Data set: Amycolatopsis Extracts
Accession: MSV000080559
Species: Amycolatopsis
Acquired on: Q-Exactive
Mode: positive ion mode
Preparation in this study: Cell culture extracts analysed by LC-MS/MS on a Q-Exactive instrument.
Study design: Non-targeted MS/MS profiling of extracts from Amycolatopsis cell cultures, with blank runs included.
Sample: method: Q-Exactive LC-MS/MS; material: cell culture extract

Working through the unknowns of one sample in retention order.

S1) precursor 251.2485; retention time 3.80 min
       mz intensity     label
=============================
   97.101         1
  126.128        12 C8H16N+
  180.175        14 C12H22N+ (C4H9N lost)
  205.134         3
  222.222       100 C15H28N+ (CH3N lost)
  251.248        52 C16H31N2+ precursor
Assignment: C16H31N2+; most likely C16H30N2 as [M+H]+. No structure assigned. Confidence 0.90.

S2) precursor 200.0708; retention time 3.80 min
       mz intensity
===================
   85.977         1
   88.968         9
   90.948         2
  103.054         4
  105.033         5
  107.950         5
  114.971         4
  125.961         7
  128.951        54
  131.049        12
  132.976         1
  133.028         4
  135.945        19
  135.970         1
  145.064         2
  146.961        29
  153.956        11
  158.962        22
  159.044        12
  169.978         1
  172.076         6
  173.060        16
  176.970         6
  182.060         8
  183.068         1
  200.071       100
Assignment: Best ion formula, uncertain: C12H10NO2+. This spectrum alone may not be enough to confirm it.

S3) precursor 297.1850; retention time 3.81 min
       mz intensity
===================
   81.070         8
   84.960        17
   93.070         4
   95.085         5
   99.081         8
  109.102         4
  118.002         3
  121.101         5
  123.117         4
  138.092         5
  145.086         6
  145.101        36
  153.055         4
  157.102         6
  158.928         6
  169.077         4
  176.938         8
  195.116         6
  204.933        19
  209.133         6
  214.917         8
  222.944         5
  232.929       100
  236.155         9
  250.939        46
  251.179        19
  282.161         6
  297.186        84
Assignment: Composition C20H25O2+; not identified further. A better scan would help confirm this. Some main peaks are unassigned, so the spectrum may be mixed.
